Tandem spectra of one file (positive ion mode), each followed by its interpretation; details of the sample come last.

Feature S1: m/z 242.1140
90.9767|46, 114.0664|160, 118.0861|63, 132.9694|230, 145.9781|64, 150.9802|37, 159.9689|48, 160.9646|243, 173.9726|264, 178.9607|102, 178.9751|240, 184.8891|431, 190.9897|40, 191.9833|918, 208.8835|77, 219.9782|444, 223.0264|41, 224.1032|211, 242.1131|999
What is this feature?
Tentative composition C10H16N3O4+. A better scan would help confirm this. Much of the strong signal is not assigned to this ion. It comes off at 11.8 min.

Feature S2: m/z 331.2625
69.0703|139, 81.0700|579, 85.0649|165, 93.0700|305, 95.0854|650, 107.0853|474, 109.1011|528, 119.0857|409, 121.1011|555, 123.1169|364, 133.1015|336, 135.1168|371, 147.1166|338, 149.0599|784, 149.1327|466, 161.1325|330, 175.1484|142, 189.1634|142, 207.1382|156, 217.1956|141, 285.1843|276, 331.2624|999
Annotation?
Tentatively the lipid FA 22:4;O (C22H36O3, [M+H-H2O]+). Confidence 0.79. It comes off at 5.7 min.
Fragment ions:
- 69.0703 = C5H9+
- 81.0700 = C6H9+
- 85.0649 = C5H9O+
- 93.0700 = C7H9+
- 95.0854 = C7H11+
- 107.0853 = C8H11+
- 109.1011 = C8H13+
- 119.0857 = C9H11+
- 121.1011 = C9H13+
- 123.1169 = C9H15+
- 133.1015 = C10H13+
- 135.1168 = C10H15+
- 147.1166 = C11H15+
- 149.0599 = C9H9O2+
- 149.1327 = C11H17+
- 161.1325 = C12H17+
- 175.1484 = C13H19+
- 189.1634 = C14H21+
- 207.1382 = C13H19O2+
- 217.1956 = C16H25+
- 331.2624 = C22H35O2+ (precursor)

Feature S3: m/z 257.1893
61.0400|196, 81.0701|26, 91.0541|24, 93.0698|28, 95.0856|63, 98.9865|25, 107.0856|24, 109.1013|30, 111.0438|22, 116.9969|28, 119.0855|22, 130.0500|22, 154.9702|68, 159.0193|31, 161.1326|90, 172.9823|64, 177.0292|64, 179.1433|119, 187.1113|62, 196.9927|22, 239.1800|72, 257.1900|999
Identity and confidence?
Tentative composition C18H25O+. Confidence 0.86. It comes off at 5.6 min.
Possible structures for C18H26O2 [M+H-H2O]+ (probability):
- Nandrolone, CC12CCC3C4CCC(=O)C=C4CCC3C1CCC2O: 0.30
- something else: 0.70
Fragment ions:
- 81.0701 = C6H9+
- 91.0541 = C7H7+
- 93.0698 = C7H9+
- 95.0856 = C7H11+
- 107.0856 = C8H11+
- 109.1013 = C8H13+
- 119.0855 = C9H11+
- 161.1326 = C12H17+ (loss of C6H8O)
- 179.1433 = C12H19O+ (loss of C6H6)
- 187.1113 = C13H15O+ (loss of C5H10)
- 239.1800 = C18H23+ (loss of H2O)
- 257.1900 = C18H25O+ (precursor)

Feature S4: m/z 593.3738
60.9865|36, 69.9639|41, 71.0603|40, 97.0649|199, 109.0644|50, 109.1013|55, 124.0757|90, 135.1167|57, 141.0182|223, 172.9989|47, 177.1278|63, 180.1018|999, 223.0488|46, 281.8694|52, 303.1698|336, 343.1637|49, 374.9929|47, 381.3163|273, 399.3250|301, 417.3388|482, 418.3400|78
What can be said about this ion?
By mass alone: 135.1167 C10H15+, 124.0757 C7H10NO+, 109.1013 C8H13+, 97.0649 C6H9O+. It comes off at 5.3 min.

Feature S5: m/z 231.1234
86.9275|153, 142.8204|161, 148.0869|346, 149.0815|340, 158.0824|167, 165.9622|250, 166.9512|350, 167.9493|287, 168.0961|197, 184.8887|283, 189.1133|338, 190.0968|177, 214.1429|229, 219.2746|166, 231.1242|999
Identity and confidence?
Composition C12H15N4O+; not identified further. A better scan would help confirm this. It comes off at 9.0 min.

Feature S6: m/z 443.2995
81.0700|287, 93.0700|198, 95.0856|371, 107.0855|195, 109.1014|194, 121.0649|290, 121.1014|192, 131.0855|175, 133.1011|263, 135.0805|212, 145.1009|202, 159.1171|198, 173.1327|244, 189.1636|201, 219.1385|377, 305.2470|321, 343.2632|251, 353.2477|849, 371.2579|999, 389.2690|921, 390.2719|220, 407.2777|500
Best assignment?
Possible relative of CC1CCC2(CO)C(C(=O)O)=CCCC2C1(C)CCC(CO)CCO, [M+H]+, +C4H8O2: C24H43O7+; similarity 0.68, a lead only. Candidate ion formulas, none certain: C24H43O7+ (96% of fragment height). Top candidate: [M+H]+ of C24H42O7. Under C24H43O7+: peaks explained: 407.2777 C24H39O5+, 389.2690 C24H37O4+, 371.2579 C24H35O3+, 353.2477 C24H33O2+, 343.2632 C23H35O2+, 305.2470 C20H33O2+, 219.1385 C14H19O2+, 189.1636 C14H21+, 173.1327 C13H17+, 159.1171 C12H15+, 145.1009 C11H13+, 135.0805 C9H11O+, 133.1011 C10H13+, 131.0855 C10H11+, 121.1014 C9H13+, 121.0649 C8H9O+, 109.1014 C8H13+, 107.0855 C8H11+, 95.0856 C7H11+, 93.0700 C7H9+, 81.0700 C6H9+. Neutral losses: 2 H2O to 407.2777, 3 H2O to 389.2690. It comes off at 5.4 min.

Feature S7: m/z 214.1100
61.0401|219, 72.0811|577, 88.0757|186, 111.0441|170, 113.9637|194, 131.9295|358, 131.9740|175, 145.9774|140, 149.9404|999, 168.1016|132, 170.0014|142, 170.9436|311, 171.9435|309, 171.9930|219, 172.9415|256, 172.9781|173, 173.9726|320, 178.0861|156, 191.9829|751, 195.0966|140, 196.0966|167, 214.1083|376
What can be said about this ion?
By mass alone: 72.0811 C4H10N+. It comes off at 12.5 min.

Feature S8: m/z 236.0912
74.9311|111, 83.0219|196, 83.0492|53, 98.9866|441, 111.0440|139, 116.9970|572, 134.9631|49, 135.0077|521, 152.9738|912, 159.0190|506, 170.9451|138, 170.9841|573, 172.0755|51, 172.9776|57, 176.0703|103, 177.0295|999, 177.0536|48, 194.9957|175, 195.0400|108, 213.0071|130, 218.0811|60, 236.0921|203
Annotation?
Probably not a sample metabolite as such: calcium adduct ion, CaC6H18N3O4+. Confidence 0.68. It comes off at 5.4 min.

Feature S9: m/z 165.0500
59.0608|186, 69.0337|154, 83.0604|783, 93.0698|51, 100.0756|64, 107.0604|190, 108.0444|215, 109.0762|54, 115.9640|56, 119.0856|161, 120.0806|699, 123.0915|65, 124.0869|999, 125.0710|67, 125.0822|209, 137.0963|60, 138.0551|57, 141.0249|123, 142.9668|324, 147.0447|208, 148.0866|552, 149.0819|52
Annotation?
By mass alone: 107.0604 C6H7N2+, 59.0608 C2H7N2+. It comes off at 7.3 min.

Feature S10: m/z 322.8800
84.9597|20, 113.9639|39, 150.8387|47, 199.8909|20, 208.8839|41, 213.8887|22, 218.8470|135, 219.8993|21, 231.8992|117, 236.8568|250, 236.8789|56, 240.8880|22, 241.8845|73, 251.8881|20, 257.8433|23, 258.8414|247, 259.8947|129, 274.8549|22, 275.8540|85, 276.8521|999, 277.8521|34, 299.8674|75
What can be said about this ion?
Reads as inorganic or metal-containing ion. Confidence 0.80. It comes off at 11.9 min.

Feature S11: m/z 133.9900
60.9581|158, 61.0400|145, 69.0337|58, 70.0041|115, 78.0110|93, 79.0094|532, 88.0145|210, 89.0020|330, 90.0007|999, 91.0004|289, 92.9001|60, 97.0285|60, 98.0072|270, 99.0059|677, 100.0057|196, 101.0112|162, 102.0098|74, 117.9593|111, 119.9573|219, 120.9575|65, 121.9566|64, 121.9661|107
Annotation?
Neutral losses: CO2 to 90.0007. It comes off at 12.0 min.

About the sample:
Source: Homo sapiens
Acquired on: Q Exactive
Preparation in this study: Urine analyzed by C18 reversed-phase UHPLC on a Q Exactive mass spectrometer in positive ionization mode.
This injection: clinical group: type 1 diabetes; material: urine; method: C18 RP-UHPLC positive mode, Q Exactive
Data set: SEED Grants - - Urine
Keywords: GNPS, Urine, SEED Grants, Metabolomics
